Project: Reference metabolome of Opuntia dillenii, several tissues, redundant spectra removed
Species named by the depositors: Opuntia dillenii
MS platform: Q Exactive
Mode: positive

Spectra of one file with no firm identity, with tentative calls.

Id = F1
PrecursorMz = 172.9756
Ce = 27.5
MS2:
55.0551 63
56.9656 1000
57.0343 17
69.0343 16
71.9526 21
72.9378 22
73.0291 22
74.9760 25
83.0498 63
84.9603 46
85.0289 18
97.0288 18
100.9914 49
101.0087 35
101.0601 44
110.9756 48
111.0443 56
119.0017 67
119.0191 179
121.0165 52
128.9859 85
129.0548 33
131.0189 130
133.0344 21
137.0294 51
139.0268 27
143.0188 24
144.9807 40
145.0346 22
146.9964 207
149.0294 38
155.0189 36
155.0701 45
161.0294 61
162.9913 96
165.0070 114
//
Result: Reads as calcium adduct ion (CaC4H5O5+).

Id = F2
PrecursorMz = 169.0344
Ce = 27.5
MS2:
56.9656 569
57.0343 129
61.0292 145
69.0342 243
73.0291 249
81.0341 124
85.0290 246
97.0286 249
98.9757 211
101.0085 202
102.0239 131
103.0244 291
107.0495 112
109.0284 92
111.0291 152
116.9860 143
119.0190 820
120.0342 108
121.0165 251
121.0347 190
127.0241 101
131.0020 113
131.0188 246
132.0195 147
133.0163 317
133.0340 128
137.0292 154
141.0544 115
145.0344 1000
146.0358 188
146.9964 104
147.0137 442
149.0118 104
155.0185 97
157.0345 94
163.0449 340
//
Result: Precursor loses C2H2O to 127.0241. Formula: undetermined. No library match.

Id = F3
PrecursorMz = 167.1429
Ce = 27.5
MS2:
55.0551 377 <C4H7+ loss of C7H12O>
56.9656 93
57.0344 82 <C3H5O+ loss of C8H14>
67.0550 444 <C5H7+ loss of C6H12O>
69.0706 844 <C5H9+ loss of C6H10O>
71.0498 116 <C4H7O+ loss of C7H12>
78.0470 143 <C6H6+•>
79.0548 342 <C6H7+ loss of C5H12O>
81.0339 92 <C5H5O+ loss of C6H14>
81.0705 521 <C6H9+ loss of C5H10O>
83.0497 85 <C5H7O+ loss of C6H12>
83.0861 615 <C6H11+ loss of C5H8O>
85.0653 88 <C5H9O+ loss of C6H10>
91.0546 143 <C7H7+ loss of C4H12O>
93.0703 537 <C7H9+ loss of C4H10O>
95.0496 145 <C6H7O+ loss of C5H12>
95.0860 143 <C7H11+ loss of C4H8O>
96.0575 80
97.0652 146 <C6H9O+ loss of C5H10>
107.0493 73
107.0858 435 <C8H11+ loss of C3H8O>
108.0573 155
109.0286 120
109.0652 94 <C7H9O+ loss of C4H10>
111.0807 224 <C7H11O+ loss of C4H8>
121.0166 85
121.0648 93
121.1014 222 <C9H13+ loss of C2H6O>
123.0441 234
124.0520 441
125.0605 83
139.0753 1000
149.0232 73
149.1325 551 <C11H17+ loss of H2O>
152.0466 72
167.1430 491 <C11H19O+ (precursor)>
//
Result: Composition C11H19O+; not identified further.

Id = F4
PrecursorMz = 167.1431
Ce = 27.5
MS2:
53.0395 84 <C4H5+ loss of C7H14O>
55.0551 163 <C4H7+ loss of C7H12O>
67.0550 176 <C5H7+ loss of C6H12O>
69.0706 134 <C5H9+ loss of C6H10O>
69.9015 79
71.0499 197 <C4H7O+ loss of C7H12>
73.0655 100 <C4H9O+ loss of C7H10>
78.0470 428 <C6H6+•>
79.0549 349 <C6H7+ loss of C5H12O>
81.0341 134 <C5H5O+ loss of C6H14>
81.0705 268 <C6H9+ loss of C5H10O>
91.0547 129 <C7H7+ loss of C4H12O>
93.0704 425 <C7H9+ loss of C4H10O>
95.0497 192 <C6H7O+ loss of C5H12>
95.0860 472 <C7H11+ loss of C4H8O>
96.0576 108
97.0651 81 <C6H9O+ loss of C5H10>
106.0415 110
107.0496 171
107.0858 341 <C8H11+ loss of C3H8O>
108.0572 178
109.0287 199
109.0651 118 <C7H9O+ loss of C4H10>
109.1014 118 <C8H13+ loss of C3H6O>
121.0166 171
121.0649 142
121.1013 249 <C9H13+ loss of C2H6O>
123.0442 714
124.0521 580
125.0600 94
139.0753 1000
144.0323 105
149.1323 126 <C11H17+ loss of H2O>
151.0389 134
152.0465 152
167.1423 84 <C11H19O+ (precursor)>
//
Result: Ion C11H19O+, likely [M+H]+ of C11H18O; structure open.
Ranked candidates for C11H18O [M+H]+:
  2-(4-methylcyclohex-3-en-1-yl)but-3-en-2-ol, C=CC(C)(O)C1CC=C(C)CC1 25%
  Nopol, CC1(C)C2CC=C(CCO)C1C2 5%
  not listed 70%

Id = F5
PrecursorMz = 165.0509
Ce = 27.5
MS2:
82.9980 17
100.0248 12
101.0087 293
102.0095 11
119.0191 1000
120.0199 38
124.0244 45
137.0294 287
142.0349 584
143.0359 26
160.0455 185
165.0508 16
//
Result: Reads as magnesium adduct ion (MgC6H9N2O2+).

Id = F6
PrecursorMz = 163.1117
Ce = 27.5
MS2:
53.0394 34 <C4H5+ loss of C7H10O>
55.0551 23 <C4H7+ loss of C7H8O>
67.0550 19 <C5H7+ loss of C6H8O>
69.0343 27 <C4H5O+ loss of C7H10>
69.0707 34 <C5H9+ loss of C6H6O>
79.0549 114 <C6H7+ loss of C5H8O>
81.0705 54 <C6H9+ loss of C5H6O>
91.0548 78 <C7H7+ loss of C4H8O>
93.0704 116 <C7H9+ loss of C4H6O>
95.0496 84 <C6H7O+ loss of C5H8>
95.0606 19
95.0860 37 <C7H11+ loss of C4H4O>
100.0248 24
103.0546 191 <C8H7+ loss of C3H8O>
105.0340 32 <C7H5O+ loss of C4H10>
105.0450 25
105.0702 61 <C8H9+ loss of C3H6O>
107.0495 142 <C7H7O+ loss of C4H8>
107.0859 167 <C8H11+ loss of C3H4O>
117.0702 53 <C9H9+ loss of C2H6O>
118.0352 18
119.0860 32 <C9H11+ loss of C2H4O>
121.0649 51 <C8H9O+ loss of C3H6>
121.1013 55 <C9H13+ loss of C2H2O>
122.0717 25
131.0492 204
133.0284 111
133.0650 34 <C9H9O+ loss of C2H6>
135.0441 130
135.0804 59 <C9H11O+ loss of C2H4>
135.1169 37 <C10H15+ loss of CO>
136.0868 18
145.1011 83 <C11H13+ loss of H2O>
147.0803 30 <C10H11O+ loss of CH4>
148.0883 125 <C10H12O+•>
163.1116 1000 <C11H15O+ (precursor)>
//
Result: Composition C11H15O+; not identified further.
Ranked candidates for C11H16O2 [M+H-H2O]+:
  Dihydroactinidiolide, CC1(C)CCCC2(C)OC(=O)C=C12 4%
  3-hydroxy-3,7-dimethyl-2,3a,4,7a-tetrahydro-1H-inden-5-one, CC1=CC(=O)CC2C1CCC2(C)O 4%
  CCC(O)C=CC=CC=CC(C)=O (in silico) 3%
  not listed 89%

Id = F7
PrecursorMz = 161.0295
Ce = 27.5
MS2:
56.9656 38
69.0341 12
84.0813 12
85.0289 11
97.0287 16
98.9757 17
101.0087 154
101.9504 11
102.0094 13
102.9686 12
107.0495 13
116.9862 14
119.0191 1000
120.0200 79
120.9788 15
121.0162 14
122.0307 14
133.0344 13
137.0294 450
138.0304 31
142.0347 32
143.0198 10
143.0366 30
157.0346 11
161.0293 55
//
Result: Reads as magnesium adduct ion (MgC4H9O5+).

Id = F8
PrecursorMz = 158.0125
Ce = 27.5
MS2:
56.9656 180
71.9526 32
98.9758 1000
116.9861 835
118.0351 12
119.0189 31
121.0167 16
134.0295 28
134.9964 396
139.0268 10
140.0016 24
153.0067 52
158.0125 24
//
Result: Reads as calcium adduct ion (CaC4H8NO3+).

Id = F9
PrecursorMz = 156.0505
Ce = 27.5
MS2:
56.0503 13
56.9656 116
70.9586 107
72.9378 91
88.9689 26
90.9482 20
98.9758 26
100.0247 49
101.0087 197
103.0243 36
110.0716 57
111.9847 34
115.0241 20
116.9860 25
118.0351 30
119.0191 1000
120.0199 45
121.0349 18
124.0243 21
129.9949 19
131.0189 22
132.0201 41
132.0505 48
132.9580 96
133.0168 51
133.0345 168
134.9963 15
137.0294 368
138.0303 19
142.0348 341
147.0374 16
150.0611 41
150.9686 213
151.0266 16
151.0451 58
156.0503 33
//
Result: Reads as magnesium adduct ion (MgC5H10NO3+).

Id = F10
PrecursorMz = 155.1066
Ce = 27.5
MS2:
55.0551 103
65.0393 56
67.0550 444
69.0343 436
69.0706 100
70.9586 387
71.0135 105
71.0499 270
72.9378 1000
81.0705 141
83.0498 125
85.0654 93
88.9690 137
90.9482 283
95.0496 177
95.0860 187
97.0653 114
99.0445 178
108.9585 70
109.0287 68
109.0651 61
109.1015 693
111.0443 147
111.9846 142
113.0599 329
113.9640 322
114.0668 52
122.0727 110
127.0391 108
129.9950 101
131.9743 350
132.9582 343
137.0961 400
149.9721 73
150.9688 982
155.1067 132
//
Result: Composition C9H15O2+; not identified further.

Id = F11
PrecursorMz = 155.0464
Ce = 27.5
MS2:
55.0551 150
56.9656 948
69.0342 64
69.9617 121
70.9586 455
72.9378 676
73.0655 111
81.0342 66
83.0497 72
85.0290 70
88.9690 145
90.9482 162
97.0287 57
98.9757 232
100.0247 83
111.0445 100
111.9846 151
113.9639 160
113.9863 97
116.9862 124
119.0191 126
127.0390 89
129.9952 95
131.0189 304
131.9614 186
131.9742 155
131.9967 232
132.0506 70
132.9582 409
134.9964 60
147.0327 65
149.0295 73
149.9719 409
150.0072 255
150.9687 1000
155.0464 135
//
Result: Small ions: 127.0390 C6H7O3+, 111.0445 C6H7O2+, 97.0287 C5H5O2+, 85.0290 C4H5O2+, 83.0497 C5H7O+. Formula: undetermined. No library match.

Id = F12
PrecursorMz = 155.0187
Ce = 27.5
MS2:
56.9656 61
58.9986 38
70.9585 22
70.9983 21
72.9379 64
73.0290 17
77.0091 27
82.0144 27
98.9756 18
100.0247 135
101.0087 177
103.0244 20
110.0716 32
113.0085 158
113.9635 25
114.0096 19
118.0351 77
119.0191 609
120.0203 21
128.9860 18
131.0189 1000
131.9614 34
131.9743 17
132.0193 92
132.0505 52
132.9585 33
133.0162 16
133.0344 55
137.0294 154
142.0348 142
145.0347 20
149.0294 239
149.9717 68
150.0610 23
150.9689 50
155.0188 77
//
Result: Reads as magnesium adduct ion (MgC5H7O4+).

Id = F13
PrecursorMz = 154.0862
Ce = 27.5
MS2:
55.0551 54 <C4H7+ loss of C4H5NO2>
56.0503 12 <C3H6N+ loss of C5H6O2>
67.0551 20 <C5H7+ loss of C3H5NO2>
68.0502 11 <C4H6N+ loss of C4H6O2>
69.0341 11 <C4H5O+ loss of C4H7NO>
70.0659 15 <C4H8N+ loss of C4H4O2>
72.9379 137
79.0549 28 <C6H7+ loss of C2H5NO2>
81.0705 85 <C6H9+ loss of C2H3NO2>
82.0658 14 <C5H8N+ loss of C3H4O2>
82.0736 15
83.0497 14 <C5H7O+ loss of C3H5NO>
83.0860 14 <C6H11+ loss of C2HNO2>
90.9482 38
95.0498 18 <C6H7O+ loss of C2H5NO>
95.0611 12
95.0861 13 <C7H11+ loss of CHNO2>
97.0527 25
98.0604 32 <C5H8NO+ loss of C3H4O>
98.0969 17 <C6H12N+ loss of C2O2>
108.0810 31 <C7H10N+ loss of CH2O2>
109.0651 54 <C7H9O+ loss of CH3NO>
109.0762 16
109.1015 15
110.0603 54 <C6H8NO+ loss of C2H4O>
111.0444 16 <C6H7O2+ loss of C2H5N>
111.0683 41
111.0918 15
112.0876 13
113.9639 63
125.0835 11
126.0914 30 <C7H12NO+ loss of CO>
131.9743 76
136.0756 12 <C8H10NO+ loss of H2O>
139.0627 50 <C7H9NO2+•>
154.0862 1000 <C8H12NO2+ (precursor)>
//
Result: Composition C8H12NO2+; not identified further.

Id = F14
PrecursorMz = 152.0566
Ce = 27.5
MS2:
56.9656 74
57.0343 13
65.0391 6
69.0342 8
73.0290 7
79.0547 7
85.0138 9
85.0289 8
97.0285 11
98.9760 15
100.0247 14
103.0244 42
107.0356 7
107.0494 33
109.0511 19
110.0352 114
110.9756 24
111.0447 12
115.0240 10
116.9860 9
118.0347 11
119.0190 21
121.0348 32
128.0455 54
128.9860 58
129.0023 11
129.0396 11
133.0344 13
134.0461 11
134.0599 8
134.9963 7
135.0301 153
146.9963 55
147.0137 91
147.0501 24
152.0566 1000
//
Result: Composition C5H6N5O+; not identified further.

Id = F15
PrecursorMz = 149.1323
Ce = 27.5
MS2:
53.0393 70 <C4H5+ loss of C7H12>
55.0186 41
55.0551 145 <C4H7+ loss of C7H10>
65.0393 771 <C5H5+ loss of C6H12>
67.0550 270 <C5H7+ loss of C6H10>
69.0706 161 <C5H9+ loss of C6H8>
69.9280 39
69.9319 49
79.0549 578 <C6H7+ loss of C5H10>
81.0341 22
81.0705 773 <C6H9+ loss of C5H8>
83.0861 52 <C6H11+ loss of C5H6>
91.0547 313 <C7H7+ loss of C4H10>
93.0340 224
93.0704 798 <C7H9+ loss of C4H8>
95.0496 65
95.0860 147 <C7H11+ loss of C4H6>
98.0367 54
103.0551 27
105.0452 25
105.0703 106 <C8H9+ loss of C3H8>
107.0495 460
107.0858 575 <C8H11+ loss of C3H6>
108.0445 27
108.0525 25
108.0891 22
111.0443 180
119.0859 30
120.0571 95
121.0285 1000
121.0395 194
121.0650 65
121.1014 150 <C9H13+ loss of C2H4>
122.0319 39
131.0854 21
149.1324 324 <C11H17+ (precursor)>
//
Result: Composition C11H17+; not identified further.
